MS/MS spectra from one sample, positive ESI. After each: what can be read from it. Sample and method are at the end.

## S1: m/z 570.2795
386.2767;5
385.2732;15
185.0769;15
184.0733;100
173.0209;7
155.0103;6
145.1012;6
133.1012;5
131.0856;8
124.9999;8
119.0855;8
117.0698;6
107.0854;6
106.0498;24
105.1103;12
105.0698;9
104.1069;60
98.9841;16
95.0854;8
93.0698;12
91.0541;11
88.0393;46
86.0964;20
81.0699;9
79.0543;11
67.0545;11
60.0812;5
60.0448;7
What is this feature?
Tentatively the lipid LPS 22:6 (C28H44NO9P, [M+H]+). (p = 0.63). tR 5.1 min.
Annotated peaks: 60.0448 C2H6NO+; 60.0812 C3H10N+; 67.0545 C5H7+; 79.0543 C6H7+; 81.0699 C6H9+; 86.0964 C5H12N+; 88.0393 C3H6NO2+; 91.0541 C7H7+; 93.0698 C7H9+; 95.0854 C7H11+; 98.9841 H4O4P+; 104.1069 C5H14NO+; 105.0698 C8H9+; 106.0498 C3H8NO3+; 107.0854 C8H11+; 117.0698 C9H9+; 119.0855 C9H11+; 124.9999 C2H6O4P+; 131.0856 C10H11+; 133.1012 C10H13+; 145.1012 C11H13+; 155.0103 C3H8O5P+; 173.0209 C3H10O6P+; 184.0733 C5H15NO4P+

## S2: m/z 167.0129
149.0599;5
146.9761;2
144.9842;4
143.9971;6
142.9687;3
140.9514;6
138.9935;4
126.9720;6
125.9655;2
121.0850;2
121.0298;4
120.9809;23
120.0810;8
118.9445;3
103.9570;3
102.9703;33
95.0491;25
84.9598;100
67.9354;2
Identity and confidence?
Likely inorganic or metal-containing ion. (p = 0.80). tR 4.9 min.

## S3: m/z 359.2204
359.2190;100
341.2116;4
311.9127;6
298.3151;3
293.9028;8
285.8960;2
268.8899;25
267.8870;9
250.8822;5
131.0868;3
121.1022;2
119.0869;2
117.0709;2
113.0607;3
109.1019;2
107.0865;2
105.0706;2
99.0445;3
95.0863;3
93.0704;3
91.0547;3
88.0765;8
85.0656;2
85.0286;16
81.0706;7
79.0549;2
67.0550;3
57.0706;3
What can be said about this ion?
The ion is C20H32NaO4+. This scan alone may not settle the call. tR 4.9 min.

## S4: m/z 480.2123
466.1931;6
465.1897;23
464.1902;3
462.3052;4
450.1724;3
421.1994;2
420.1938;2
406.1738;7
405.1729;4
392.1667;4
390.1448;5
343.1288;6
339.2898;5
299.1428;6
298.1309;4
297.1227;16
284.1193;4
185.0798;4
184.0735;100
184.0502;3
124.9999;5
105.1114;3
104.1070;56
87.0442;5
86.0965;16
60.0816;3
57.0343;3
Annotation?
Small ions: 104.1070 C5H14NO+, 87.0442 C4H7O2+, 86.0965 C5H12N+. Possible markers: 104.1070 (choline). tR 4.9 min.

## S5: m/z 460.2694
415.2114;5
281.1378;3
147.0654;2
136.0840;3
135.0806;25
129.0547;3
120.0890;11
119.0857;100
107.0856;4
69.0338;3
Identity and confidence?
Small ions: 119.0857 C9H11+. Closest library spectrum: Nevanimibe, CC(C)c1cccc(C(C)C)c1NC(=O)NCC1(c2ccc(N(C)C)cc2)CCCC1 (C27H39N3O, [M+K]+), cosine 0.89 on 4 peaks; too weak to name it. tR 4.9 min.

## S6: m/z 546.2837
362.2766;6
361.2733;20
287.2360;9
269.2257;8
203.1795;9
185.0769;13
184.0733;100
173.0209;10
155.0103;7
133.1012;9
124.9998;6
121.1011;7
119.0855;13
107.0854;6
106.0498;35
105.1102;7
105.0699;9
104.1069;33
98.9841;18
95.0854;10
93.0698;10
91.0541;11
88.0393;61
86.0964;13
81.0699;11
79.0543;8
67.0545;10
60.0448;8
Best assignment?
Tentatively the lipid LPS 20:4 (C26H44NO9P, [M+H]+). (p = 0.63). tR 5.1 min.
Annotated peaks: 60.0448 C2H6NO+; 67.0545 C5H7+; 79.0543 C6H7+; 81.0699 C6H9+; 86.0964 C5H12N+; 88.0393 C3H6NO2+; 91.0541 C7H7+; 93.0698 C7H9+; 95.0854 C7H11+; 98.9841 H4O4P+; 104.1069 C5H14NO+; 105.0699 C8H9+; 106.0498 C3H8NO3+; 107.0854 C8H11+; 119.0855 C9H11+; 121.1011 C9H13+; 124.9998 C2H6O4P+; 133.1012 C10H13+; 155.0103 C3H8O5P+; 173.0209 C3H10O6P+; 184.0733 C5H15NO4P+; 203.1795 C15H23+; 269.2257 C20H29+; 287.2360 C20H31O+; 361.2733 C23H37O3+ (C3H8NO6P lost)

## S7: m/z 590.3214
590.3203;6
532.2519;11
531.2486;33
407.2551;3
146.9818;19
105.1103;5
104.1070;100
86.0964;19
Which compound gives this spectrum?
Tentatively the lipid LPC 22:6 (C30H50NO7P, [M+Na]+). (p = 0.70). tR 5.1 min.
Annotated peaks: 86.0964 C5H12N+; 104.1070 C5H14NO+; 146.9818 C2H5NaO4P+; 531.2486 C27H41NaO7P+ (C3H9N lost); 590.3203 precursor

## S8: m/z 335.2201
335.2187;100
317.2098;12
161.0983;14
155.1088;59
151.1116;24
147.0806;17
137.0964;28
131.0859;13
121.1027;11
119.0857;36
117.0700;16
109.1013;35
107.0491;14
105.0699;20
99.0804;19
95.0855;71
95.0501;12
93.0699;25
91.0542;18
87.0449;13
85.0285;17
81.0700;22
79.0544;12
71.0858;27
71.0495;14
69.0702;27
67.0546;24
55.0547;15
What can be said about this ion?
Mass differences fit H2O to 317.2098. Small ions: 131.0859 C10H11+, 119.0857 C9H11+, 117.0700 C9H9+, 109.1013 C8H13+, 105.0699 C8H9+, 95.0855 C7H11+, 95.0501 C6H7O+, 93.0699 C7H9+, 91.0542 C7H7+, 87.0449 C4H7O2+, 85.0285 C4H5O2+, 81.0700 C6H9+, 79.0544 C6H7+, 71.0858 C5H11+, 69.0702 C5H9+, 67.0546 C5H7+, 55.0547 C4H7+. Possible markers: 91.0542 (benzyl or tropylium). tR 5.0 min.

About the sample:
Organism: Mus musculus
Mass spectrometer: Q-Exactive
Preparation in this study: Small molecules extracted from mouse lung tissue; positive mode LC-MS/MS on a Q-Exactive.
Run details: method: positive mode LC-MS/MS, Q-Exactive; time: 6 weeks; medium: high-fat diet; setting: On counter; material: lung tissue; genotype: LDLR knockout; latitude and longitude as deposited: 32.84 N, 117.26 W; treatment: air control
Study: Mouse Lung Tissue Extract
Tags: Mouse, Lung
